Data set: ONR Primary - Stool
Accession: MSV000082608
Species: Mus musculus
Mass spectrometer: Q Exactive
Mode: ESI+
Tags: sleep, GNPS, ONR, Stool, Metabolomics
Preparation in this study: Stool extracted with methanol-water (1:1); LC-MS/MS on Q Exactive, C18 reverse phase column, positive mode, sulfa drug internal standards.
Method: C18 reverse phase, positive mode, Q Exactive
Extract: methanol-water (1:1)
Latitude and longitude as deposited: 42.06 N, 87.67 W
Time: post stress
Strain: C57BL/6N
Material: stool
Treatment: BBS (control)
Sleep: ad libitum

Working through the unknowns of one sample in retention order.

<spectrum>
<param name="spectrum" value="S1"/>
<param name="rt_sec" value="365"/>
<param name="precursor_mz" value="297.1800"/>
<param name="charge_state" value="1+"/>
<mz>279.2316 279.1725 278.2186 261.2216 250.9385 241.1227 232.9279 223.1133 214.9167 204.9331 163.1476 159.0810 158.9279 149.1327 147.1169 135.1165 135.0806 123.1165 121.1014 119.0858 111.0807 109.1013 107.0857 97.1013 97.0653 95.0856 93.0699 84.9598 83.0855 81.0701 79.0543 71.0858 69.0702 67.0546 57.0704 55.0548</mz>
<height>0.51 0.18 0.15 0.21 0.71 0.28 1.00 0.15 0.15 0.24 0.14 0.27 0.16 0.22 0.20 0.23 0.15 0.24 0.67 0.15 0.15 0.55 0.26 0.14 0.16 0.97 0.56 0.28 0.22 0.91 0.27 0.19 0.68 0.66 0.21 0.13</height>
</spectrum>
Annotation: By mass alone: 163.1476 C12H19+, 149.1327 C11H17+, 147.1169 C11H15+, 135.1165 C10H15+, 135.0806 C9H11O+, 123.1165 C9H15+, 121.1014 C9H13+, 119.0858 C9H11+, 111.0807 C7H11O+, 109.1013 C8H13+, 107.0857 C8H11+, 97.1013 C7H13+, 97.0653 C6H9O+, 95.0856 C7H11+, 93.0699 C7H9+, 83.0855 C6H11+, 81.0701 C6H9+, 79.0543 C6H7+, 71.0858 C5H11+, 69.0702 C5H9+, 67.0546 C5H7+, 57.0704 C4H9+, 55.0548 C4H7+. No formula scored well. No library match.

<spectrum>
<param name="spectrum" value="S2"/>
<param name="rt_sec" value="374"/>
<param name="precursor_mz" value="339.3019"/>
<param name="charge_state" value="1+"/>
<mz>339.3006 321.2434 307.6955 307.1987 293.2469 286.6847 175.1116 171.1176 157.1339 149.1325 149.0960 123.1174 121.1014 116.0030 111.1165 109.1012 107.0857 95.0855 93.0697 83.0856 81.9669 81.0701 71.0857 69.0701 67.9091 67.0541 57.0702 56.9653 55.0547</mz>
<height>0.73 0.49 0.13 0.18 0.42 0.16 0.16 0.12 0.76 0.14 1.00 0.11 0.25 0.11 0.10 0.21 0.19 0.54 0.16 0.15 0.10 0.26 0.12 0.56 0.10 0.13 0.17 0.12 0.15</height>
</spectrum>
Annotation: Best ion formula, uncertain: C20H39N2O2+. A better scan would help confirm this.
Fragment ions: 55.0547 C4H7+ | 57.0702 C4H9+ | 67.0541 C5H7+ | 69.0701 C5H9+ | 71.0857 C5H11+ | 81.0701 C6H9+ | 83.0856 C6H11+ | 93.0697 C7H9+ | 95.0855 C7H11+ | 107.0857 C8H11+ | 109.1012 C8H13+ | 111.1165 C8H15+ | 121.1014 C9H13+ | 123.1174 C9H15+ | 149.0960 C10H13O+ | 149.1325 C11H17+ | 157.1339 C8H17N2O+ | 171.1176 C13H15+ | 175.1116 C12H15O+ | 293.2469 C19H33O2+ (loss of CH6N2) | 339.3006 C20H39N2O2+ precursor

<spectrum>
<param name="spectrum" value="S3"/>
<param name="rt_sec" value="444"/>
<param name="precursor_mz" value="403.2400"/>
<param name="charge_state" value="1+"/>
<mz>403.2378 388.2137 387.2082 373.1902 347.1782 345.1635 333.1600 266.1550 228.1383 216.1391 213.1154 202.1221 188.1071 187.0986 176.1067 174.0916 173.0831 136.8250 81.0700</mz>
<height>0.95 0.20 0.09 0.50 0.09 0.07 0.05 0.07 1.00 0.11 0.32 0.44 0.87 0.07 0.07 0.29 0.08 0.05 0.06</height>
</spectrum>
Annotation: Best ion formula, uncertain: C26H31N2O2+.
Fragment ions: 81.0700 C6H9+ | 174.0916 C11H12NO+ | 176.1067 C11H14NO+ | 188.1071 C12H14NO+ | 202.1221 C13H16NO+ | 213.1154 C14H15NO+• | 216.1391 C14H18NO+ | 228.1383 C15H18NO+ | 266.1550 C18H20NO+ | 333.1600 C21H21N2O2+ (loss of C5H10) | 373.1902 C24H25N2O2+ (loss of C2H6) | 387.2082 C25H27N2O2+ (loss of CH4) | 388.2137 C25H28N2O2+• | 403.2378 C26H31N2O2+ precursor
